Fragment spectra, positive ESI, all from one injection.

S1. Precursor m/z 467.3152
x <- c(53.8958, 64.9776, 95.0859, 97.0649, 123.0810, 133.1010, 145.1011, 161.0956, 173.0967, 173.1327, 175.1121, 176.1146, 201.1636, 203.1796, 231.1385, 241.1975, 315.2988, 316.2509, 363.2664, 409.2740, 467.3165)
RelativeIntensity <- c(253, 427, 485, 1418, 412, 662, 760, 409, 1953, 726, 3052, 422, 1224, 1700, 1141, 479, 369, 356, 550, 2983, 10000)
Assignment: Best ion formula, uncertain: C30H43O4+. Estimated probability 0.61. Retention 338 s.
Peak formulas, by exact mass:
95.0859 C7H11+
97.0649 C6H9O+
123.0810 C8H11O+
133.1010 C10H13+
145.1011 C11H13+
161.0956 C11H13O+
173.0967 C12H13O+
173.1327 C13H17+
175.1121 C12H15O+
201.1636 C15H21+
203.1796 C15H23+
231.1385 C15H19O2+
409.2740 C27H37O3+
467.3165 precursor

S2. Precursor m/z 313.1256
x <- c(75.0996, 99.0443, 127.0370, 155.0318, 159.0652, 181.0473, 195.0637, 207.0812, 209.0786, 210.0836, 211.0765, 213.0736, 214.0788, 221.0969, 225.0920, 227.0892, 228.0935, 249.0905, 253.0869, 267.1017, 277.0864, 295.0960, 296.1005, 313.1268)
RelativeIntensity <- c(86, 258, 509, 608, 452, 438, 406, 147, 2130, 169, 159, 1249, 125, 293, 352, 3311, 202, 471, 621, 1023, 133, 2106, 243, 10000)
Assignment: Small ions: 159.0652 C7H11O4+, 99.0443 C5H7O2+. No confident formula. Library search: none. Retention 209 s.

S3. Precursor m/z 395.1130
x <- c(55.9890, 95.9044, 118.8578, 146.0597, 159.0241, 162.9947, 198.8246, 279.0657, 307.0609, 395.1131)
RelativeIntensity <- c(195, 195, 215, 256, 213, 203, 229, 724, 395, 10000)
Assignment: Best ion formula, uncertain: C22H19O7+. A better scan would help confirm this. Estimated probability 0.82. Retention 249 s.
Peak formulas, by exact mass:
279.0657 C17H11O4+
307.0609 C18H11O5+
395.1131 precursor

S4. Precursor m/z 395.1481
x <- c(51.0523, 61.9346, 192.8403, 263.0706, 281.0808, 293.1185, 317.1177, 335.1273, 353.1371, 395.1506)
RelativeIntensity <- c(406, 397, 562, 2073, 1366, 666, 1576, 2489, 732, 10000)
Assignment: Neutral losses: C2H2O to 353.1371, C2H4O2 to 335.1273. Candidate ion formulas, none certain: C15H27N2O8S+ (score 0.25, explains 69%). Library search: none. Retention 283 s.

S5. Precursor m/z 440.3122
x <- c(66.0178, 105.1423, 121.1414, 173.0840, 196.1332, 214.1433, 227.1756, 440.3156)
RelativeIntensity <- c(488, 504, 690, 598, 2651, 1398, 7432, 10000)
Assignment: Candidate ion formulas, none certain: C23H42N3O5+ (score 0.42, explains 60%). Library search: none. Retention 201 s.

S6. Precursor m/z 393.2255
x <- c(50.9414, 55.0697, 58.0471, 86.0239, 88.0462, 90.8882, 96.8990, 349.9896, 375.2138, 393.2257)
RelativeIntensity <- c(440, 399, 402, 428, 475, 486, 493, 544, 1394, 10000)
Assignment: Best ion formula, uncertain: C20H34NaO6+. A better scan would help confirm this. Retention 216 s.

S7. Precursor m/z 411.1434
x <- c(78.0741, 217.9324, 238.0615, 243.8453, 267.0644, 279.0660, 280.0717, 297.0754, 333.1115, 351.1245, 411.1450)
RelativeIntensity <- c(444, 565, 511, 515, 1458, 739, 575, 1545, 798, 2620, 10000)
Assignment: Likely formula C23H22O7 ([M+H]+, ion C23H23O7+). Retention 320 s.

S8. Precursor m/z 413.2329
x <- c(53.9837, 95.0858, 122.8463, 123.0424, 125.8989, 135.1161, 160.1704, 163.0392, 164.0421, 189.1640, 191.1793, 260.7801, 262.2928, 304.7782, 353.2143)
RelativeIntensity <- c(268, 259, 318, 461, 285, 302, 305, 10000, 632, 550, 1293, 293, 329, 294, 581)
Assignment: Best ion formula, uncertain: C25H33O5+. A better scan would help confirm this. Estimated probability 0.88. Retention 422 s.
Peak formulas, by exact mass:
163.0392 C9H7O3+
189.1640 C14H21+
191.1793 C14H23+

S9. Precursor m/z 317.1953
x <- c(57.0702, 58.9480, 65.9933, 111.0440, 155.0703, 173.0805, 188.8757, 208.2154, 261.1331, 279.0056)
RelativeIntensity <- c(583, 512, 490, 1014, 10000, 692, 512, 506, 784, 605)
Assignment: Best ion formula, uncertain: C16H29O6+. Estimated probability 0.68. Retention 382 s.
Peak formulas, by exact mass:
57.0702 C4H9+
111.0440 C6H7O2+
155.0703 C8H11O3+
173.0805 C8H13O4+
261.1331 C12H21O6+

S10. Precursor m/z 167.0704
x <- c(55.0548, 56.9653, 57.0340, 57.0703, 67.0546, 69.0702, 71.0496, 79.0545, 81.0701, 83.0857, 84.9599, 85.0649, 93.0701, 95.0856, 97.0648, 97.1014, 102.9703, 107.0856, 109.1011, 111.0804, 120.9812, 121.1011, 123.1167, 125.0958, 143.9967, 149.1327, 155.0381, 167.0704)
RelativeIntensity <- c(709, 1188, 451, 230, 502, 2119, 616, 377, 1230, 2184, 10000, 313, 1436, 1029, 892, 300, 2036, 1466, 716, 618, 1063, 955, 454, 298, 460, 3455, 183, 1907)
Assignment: Best ion formula, uncertain: C9H11O3+. This spectrum alone may not be enough to confirm it. Some main peaks are unassigned, so the spectrum may be mixed. Retention 269 s.

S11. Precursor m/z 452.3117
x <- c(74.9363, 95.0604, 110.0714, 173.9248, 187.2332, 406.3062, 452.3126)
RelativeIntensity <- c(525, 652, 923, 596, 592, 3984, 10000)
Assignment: Neutral losses: CH2O2 to 406.3062. Candidate ion formulas, none certain: C24H42N3O5+ (score 0.87, explains 62%). Top candidate: [M+H]+ of C24H41N3O5. Assuming C24H42N3O5+: fragment formulas: 406.3062 C23H40N3O3+, 110.0714 C5H8N3+, 95.0604 C5H7N2+. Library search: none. Retention 270 s.

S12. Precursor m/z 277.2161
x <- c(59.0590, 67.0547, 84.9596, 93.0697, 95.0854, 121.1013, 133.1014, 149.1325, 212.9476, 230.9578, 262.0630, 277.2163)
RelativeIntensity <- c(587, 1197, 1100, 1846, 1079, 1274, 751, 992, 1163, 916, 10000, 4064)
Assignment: Likely formula C18H28O2 ([M+H]+, ion C18H29O2+). Retention 342 s.

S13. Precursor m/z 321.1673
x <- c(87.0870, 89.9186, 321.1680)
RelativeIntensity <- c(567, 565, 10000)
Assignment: Best ion formula, uncertain: C16H26NaO5+. Another ion of the same compound would help confirm this. Retention 303 s.

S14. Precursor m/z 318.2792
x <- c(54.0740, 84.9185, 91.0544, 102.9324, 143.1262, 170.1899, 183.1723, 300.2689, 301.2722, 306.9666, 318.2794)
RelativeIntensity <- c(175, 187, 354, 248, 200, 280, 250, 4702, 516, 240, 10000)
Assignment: Ion formula C21H36NO+; adduct and structure open. A better scan would help confirm this. Estimated probability 0.94. Retention 321 s.
Peak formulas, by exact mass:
91.0544 C7H7+
170.1899 C11H24N+
300.2689 C21H34N+
318.2794 precursor

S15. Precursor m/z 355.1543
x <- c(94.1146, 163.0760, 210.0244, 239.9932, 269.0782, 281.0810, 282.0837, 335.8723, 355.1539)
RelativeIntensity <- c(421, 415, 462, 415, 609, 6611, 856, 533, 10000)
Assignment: Best ion formula, uncertain: C21H23O5+. Estimated probability 0.71. Retention 348 s.
Peak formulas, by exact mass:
163.0760 C10H11O2+
281.0810 C17H13O4+
355.1539 precursor

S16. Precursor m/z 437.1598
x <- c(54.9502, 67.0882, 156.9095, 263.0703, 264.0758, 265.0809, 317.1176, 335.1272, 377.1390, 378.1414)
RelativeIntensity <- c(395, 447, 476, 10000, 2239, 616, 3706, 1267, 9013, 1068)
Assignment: Tentatively CC(=O)OC(C1COc2ccc3c(=O)cc(-c4ccccc4)oc3c21)C(C)(C)OC(C)=O (C25H24O7, [M+H]+). Likely class: Flavonoids. Estimated probability 0.57. Retention 337 s.
Structure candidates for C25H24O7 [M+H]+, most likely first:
0.57 CC(=O)OC(C1COc2ccc3c(=O)cc(-c4ccccc4)oc3c21)C(C)(C)OC(C)=O
0.06 CC(=O)Oc1ccc2c(=O)cc(-c3ccccc3)oc2c1C1COC(C)(C)C1OC(C)=O
0.37 something else
Peak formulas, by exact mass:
263.0703 C17H11O3+
317.1176 C21H17O3+
335.1272 C21H19O4+
377.1390 C23H21O5+

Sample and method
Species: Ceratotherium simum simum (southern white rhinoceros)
MS platform: Q Exactive
Material: feces
Method: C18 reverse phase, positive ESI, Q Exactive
Sex: female
Health: healthy
Extract: methanol-water (1:1)
Title: SD Zoo - Rhino fecal samples 2019
